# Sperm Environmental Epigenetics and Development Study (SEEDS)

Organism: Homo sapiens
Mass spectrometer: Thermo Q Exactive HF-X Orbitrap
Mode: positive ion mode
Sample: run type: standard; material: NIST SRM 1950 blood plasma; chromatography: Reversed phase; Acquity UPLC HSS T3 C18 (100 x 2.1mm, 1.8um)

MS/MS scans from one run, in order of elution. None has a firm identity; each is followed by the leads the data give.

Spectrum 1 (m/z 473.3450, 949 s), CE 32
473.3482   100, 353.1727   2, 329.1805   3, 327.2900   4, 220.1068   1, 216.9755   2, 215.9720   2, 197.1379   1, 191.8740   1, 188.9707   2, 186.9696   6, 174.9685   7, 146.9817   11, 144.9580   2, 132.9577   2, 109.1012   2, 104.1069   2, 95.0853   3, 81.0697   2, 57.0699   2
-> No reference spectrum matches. Formula: undetermined. Fragments with one fitting formula: 109.1012 C8H13+, 104.1069 C5H14NO+, 95.0853 C7H11+, 81.0697 C6H9+, 57.0699 C4H9+. Commonly read as 104.1069 (choline), though other structures fit. The spectrum may be mixed.

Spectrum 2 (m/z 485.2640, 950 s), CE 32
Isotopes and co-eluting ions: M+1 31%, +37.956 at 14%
485.2641   100 C23H43NaO7P+ precursor, 441.2376   3 C21H39NaO6P+ (C2H4O lost), 339.2890   14 C21H39O3+ (C2H4NaO4P lost), 176.9927   2 C3H7NaO5P+, 146.9819   34 C2H5NaO4P+, 97.1013   2 C7H13+, 95.0856   2 C7H11+, 83.0855   2 C6H11+, 81.0700   2 C6H9+, 69.0700   3 C5H9+, 53.9211   2, 53.9145   3
-> Best ion formula, uncertain: C23H43NaO7P+. (p = 0.61).
Chance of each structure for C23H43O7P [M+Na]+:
  CCCCCCCCC=CCCCCCCCC(=O)OCC(O)COP1(=O)OCCO1 (in silico) 0.13
  other 0.87

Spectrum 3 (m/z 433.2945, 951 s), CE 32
433.2941   100 C26H41O5+ precursor, 415.2868   14, 397.2740   9 C26H37O3+ (2 H2O lost), 359.1675   66, 239.2377   15 C16H31O+ (C10H10O4 lost), 147.1167   9 C11H15+, 127.0387   23 C6H7O3+, 121.1019   10 C9H13+, 119.0852   10 C9H11+, 109.1016   11 C8H13+, 109.0274   11, 107.0858   9 C8H11+, 97.0283   9 C5H5O2+, 95.0856   21 C7H11+, 85.1018   10 C6H13+, 85.0285   12 C4H5O2+, 81.0699   19 C6H9+, 81.0335   16 C5H5O+, 71.0858   14 C5H11+, 69.0704   10 C5H9+, 69.0338   14 C4H5O+, 57.0706   9 C4H9+
-> Best ion formula, uncertain: C26H41O5+. The call may need more than this one scan. (p = 0.58) The spectrum may be mixed.

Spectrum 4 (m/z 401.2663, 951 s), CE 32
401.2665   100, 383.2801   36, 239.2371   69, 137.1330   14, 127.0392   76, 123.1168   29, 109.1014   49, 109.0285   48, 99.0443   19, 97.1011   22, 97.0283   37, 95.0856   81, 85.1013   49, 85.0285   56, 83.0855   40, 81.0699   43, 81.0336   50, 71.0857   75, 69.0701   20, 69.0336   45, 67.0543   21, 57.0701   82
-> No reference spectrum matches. Formula candidates: C23H38NaO4+ 0.83. The first would be C23H38O4 as [M+Na]+. Under C23H38NaO4+: fragments: 239.2371 C16H31O+, 137.1330 C10H17+, 127.0392 C6H7O3+, 123.1168 C9H15+, 109.1014 C8H13+, 109.0285 C6H5O2+, 99.0443 C5H7O2+, 97.1011 C7H13+, 97.0283 C5H5O2+, 95.0856 C7H11+, 85.1013 C6H13+, 85.0285 C4H5O2+, 83.0855 C6H11+, 81.0699 C6H9+, 81.0336 C5H5O+, 71.0857 C5H11+, 69.0701 C5H9+, 69.0336 C4H5O+, 67.0543 C5H7+, 57.0701 C4H9+. The spectrum may be mixed.

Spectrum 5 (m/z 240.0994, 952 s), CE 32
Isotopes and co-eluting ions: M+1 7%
240.0996   100 C8H19NO5P+ precursor, 184.0734   2 C5H15NO4P+ (C3H4O lost), 181.0261   30 C5H10O5P+ (C3H9N lost), 125.0000   39 C2H6O4P+ (C6H13NO lost), 104.1075   2 C5H14NO+ (C3H5O4P lost), 86.0964   28 C5H12N+ (C3H7O5P lost), 57.0702   2 C4H9+ (C4H10NO5P lost)
-> Tentatively C[N+](C)(C)CCOP(=O)(O)OCCC=O or a related isomer (C8H19NO5P, [M]+). Class: Organic phosphoric acids and derivatives. (p = 0.50).
Chance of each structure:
  Glycero-3-phosphocholine, C[N+](C)(C)CCOP(=O)([O-])OCC(O)CO as [M+H-H2O]+ 0.30
  C[N+](C)(C)CCOP(=O)(O)OCCC=O as [M]+ 0.21
  C[N+](C)(C)CCOP(=O)([O-])OCC1CO1 as [M+H]+ 0.06
  2-oxopropyl 2-(trimethylazaniumyl)ethyl phosphate, CC(=O)COP(=O)([O-])OCC[N+](C)(C)C as [M]+ 0.06
  other 0.37

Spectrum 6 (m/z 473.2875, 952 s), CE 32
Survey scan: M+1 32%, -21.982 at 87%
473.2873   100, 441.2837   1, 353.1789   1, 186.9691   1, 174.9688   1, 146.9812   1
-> Best ion formula, uncertain: C26H42NaO6+. Another ion of the same compound would help confirm this.

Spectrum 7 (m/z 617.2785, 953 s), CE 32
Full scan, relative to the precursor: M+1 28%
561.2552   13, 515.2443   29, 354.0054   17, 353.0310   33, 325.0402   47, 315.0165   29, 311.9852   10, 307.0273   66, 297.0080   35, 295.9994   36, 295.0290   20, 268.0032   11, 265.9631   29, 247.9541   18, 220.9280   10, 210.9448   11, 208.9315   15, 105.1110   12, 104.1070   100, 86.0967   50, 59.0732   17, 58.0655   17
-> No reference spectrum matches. Formula: undetermined. Fragments with one fitting formula: 104.1070 C5H14NO+, 86.0967 C5H12N+, 58.0655 C3H8N+. Commonly read as 104.1070 (choline), though other structures fit.

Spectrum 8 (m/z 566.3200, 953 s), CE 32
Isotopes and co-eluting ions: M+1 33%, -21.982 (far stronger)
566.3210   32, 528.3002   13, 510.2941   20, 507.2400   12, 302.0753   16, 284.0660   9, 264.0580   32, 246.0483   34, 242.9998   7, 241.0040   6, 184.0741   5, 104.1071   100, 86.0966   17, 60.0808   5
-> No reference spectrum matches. Formula: undetermined. Fragments with one fitting formula: 104.1071 C5H14NO+, 86.0966 C5H12N+, 60.0808 C3H10N+. Commonly read as 104.1071 (choline), though other structures fit.

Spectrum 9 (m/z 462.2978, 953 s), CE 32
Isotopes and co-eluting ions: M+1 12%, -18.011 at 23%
361.1805   28, 360.1876   22, 308.2956   36 C20H38NO+ (C3H7O5P lost), 290.2812   42, 265.2512   100, 240.0987   21, 158.8445   20, 155.0096   38 C3H8O5P+, 145.0501   30, 135.1181   16, 127.0389   40 C6H7O3+, 121.1021   21 C9H13+, 109.1014   33 C8H13+, 104.1061   20 C5H14NO+, 95.0855   41 C7H11+, 81.0700   41 C6H9+, 69.0695   25 C5H9+, 69.0327   26 C4H5O+
-> Ion formula C23H45NO6P+; adduct and structure open. Another ion of the same compound would help confirm this. (p = 0.92)

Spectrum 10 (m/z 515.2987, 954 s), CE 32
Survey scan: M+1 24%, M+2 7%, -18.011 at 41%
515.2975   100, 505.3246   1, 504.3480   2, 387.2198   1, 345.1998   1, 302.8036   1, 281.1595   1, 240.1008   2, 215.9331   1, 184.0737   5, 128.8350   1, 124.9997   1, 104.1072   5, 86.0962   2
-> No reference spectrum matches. Formula: undetermined. Fragments with one fitting formula: 104.1072 C5H14NO+, 86.0962 C5H12N+. Commonly read as 104.1072 (choline), though other structures fit.

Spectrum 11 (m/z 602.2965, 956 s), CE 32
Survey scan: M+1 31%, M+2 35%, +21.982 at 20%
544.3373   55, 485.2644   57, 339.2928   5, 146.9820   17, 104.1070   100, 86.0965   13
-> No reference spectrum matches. Formula: undetermined. Fragments with one fitting formula: 104.1070 C5H14NO+, 86.0965 C5H12N+. Commonly read as 104.1070 (choline), though other structures fit.

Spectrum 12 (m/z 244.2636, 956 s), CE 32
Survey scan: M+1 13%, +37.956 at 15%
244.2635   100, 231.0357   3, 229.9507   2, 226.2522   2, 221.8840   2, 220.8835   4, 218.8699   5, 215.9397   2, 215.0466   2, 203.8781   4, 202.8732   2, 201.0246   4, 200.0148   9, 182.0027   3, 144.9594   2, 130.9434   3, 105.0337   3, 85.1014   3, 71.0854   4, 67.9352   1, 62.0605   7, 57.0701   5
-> Ion C15H34NO+, likely [M+H]+ of C15H33NO; structure open.

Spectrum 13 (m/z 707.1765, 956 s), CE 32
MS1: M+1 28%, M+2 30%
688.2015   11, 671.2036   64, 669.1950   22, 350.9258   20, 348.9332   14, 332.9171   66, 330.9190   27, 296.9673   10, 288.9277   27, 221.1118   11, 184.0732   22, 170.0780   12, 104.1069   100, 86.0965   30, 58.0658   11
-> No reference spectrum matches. Formula: undetermined. Fragments with one fitting formula: 104.1069 C5H14NO+, 86.0965 C5H12N+. Commonly read as 104.1069 (choline), though other structures fit.

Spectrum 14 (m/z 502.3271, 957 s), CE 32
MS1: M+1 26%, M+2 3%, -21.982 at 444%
502.3269   35 C24H50NNaO6P+ precursor, 443.2537   91 C21H41NaO6P+ (C3H9N lost), 146.9816   5 C2H5NaO4P+, 104.1071   100 C5H14NO+, 86.0965   19 C5H12N+
-> Ion C24H50NNaO6P+, likely [M+Na]+ of C24H50NO6P; structure open. Class: Glycerophospholipids. (p = 1.00)

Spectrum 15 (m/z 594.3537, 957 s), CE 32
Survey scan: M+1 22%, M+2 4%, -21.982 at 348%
594.3566   16 C30H54NNaO7P+ precursor, 535.2797   54 C27H45NaO7P+ (C3H9N lost), 146.9819   20 C2H5NaO4P+, 104.1071   100 C5H14NO+, 86.0965   15 C5H12N+
-> Tentatively the lipid LPC 22:4 (C30H54NO7P, [M+Na]+). (p = 0.62)

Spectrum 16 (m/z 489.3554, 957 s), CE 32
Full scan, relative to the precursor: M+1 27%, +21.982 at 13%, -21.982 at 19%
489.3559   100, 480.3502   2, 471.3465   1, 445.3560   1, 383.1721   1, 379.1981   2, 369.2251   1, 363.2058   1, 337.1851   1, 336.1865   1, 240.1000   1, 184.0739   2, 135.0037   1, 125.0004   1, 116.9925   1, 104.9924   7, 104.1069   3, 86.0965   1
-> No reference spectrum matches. Formula: undetermined. Fragments with one fitting formula: 104.1069 C5H14NO+, 86.0965 C5H12N+. Commonly read as 104.1069 (choline), though other structures fit.

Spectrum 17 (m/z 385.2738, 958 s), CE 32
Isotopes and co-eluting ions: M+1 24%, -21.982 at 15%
311.2448   79, 293.2269   93 C22H29+ (C3H8O3 lost), 269.2264   47 C20H29+ (C5H8O3 lost), 173.1329   45 C13H17+, 159.1165   57 C12H15+, 145.1013   69 C11H13+, 133.1015   72 C10H13+, 131.0855   92 C10H11+, 129.0532   96, 121.1007   52 C9H13+, 119.0860   82 C9H11+, 117.0703   65 C9H9+, 109.1008   51 C8H13+, 107.0859   59 C8H11+, 105.0703   90 C8H9+, 99.0629   83, 95.0855   83 C7H11+, 93.0700   96 C7H9+, 91.0543   95 C7H7+, 81.0699   88 C6H9+, 79.0544   87 C6H7+, 67.0543   100 C5H7+
-> Tentatively the lipid MG 22:6 (C25H38O4, [M+H-H2O]+). (p = 0.54)

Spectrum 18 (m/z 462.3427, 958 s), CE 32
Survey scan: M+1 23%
419.2421   13, 409.2940   33 C24H41O5+ (2 H2O + NH3 lost), 391.2839   24 C24H39O4+ (H9NO3 lost), 373.2732   16 C24H37O3+ (H11NO4 lost), 343.1947   100, 265.2526   26 C18H33O+ (C6H15NO6 lost), 184.0736   17 C9H12O4+•, 135.1171   11 C10H15+, 127.0394   17 C6H7O3+, 121.1006   14 C9H13+, 109.1016   10 C8H13+, 109.0292   13 C6H5O2+, 104.1069   12 C5H14NO+, 97.0282   15 C5H5O2+, 95.0855   21 C7H11+, 86.0965   18 C5H12N+, 85.0285   10 C4H5O2+, 82.9448   20, 81.0703   16 C6H9+, 81.0335   19 C5H5O+, 69.0701   12 C5H9+, 69.0335   10 C4H5O+
-> Best ion formula, uncertain: C24H48NO7+. (p = 0.53)

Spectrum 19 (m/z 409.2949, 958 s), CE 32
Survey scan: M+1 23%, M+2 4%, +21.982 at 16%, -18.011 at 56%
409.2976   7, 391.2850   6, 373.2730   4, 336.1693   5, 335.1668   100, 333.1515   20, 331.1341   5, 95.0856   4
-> Ion formula C24H41O5+; adduct and structure open. This scan alone may not settle the call. Much of the strong signal is not assigned to this ion.

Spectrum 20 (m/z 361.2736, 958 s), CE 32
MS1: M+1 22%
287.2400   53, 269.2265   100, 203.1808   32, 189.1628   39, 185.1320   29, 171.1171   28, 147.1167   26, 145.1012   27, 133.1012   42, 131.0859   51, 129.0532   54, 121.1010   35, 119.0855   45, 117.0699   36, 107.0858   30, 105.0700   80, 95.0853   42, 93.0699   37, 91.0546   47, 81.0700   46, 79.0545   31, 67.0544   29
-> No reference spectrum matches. Formula: undetermined. Fragments with one fitting formula: 171.1171 C13H15+, 147.1167 C11H15+, 145.1012 C11H13+, 133.1012 C10H13+, 131.0859 C10H11+, 121.1010 C9H13+, 119.0855 C9H11+, 117.0699 C9H9+, 107.0858 C8H11+, 105.0700 C8H9+, 95.0853 C7H11+, 93.0699 C7H9+, 91.0546 C7H7+, 81.0700 C6H9+, 79.0545 C6H7+, 67.0544 C5H7+. Commonly read as 91.0546 (benzyl or tropylium), though other structures fit.

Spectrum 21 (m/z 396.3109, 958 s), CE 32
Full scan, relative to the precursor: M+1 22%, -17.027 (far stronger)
287.2366   93 C20H31O+ (C3H11NO3 lost), 269.2262   75 C20H29+ (C3H13NO4 lost), 245.2272   44 C18H29+ (C5H13NO4 lost), 203.1794   71 C15H23+ (C8H19NO4 lost), 175.1481   39 C13H19+, 171.1175   48 C13H15+, 147.1176   45 C11H15+, 145.1012   42 C11H13+, 135.1169   41 C10H15+, 133.1016   79 C10H13+, 131.0854   44 C10H11+, 121.1013   79 C9H13+, 119.0858   79 C9H11+, 109.1013   62 C8H13+, 107.0859   47 C8H11+, 105.0703   62 C8H9+, 95.0858   100 C7H11+, 93.0699   54 C7H9+, 91.0539   59 C7H7+, 81.0702   95 C6H9+, 79.0541   40 C6H7+, 67.0545   79 C5H7+
-> Probably MG 20:4, C23H38O4, as [M+NH4]+. (p = 0.81)

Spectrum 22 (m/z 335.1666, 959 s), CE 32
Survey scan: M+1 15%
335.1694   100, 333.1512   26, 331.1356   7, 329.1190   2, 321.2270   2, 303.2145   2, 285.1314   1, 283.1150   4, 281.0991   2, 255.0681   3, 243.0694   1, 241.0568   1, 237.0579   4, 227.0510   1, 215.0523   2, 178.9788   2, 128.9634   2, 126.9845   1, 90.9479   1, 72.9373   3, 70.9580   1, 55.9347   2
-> Likely iron adduct ion: FeC18H31O2+. (p = 0.76)
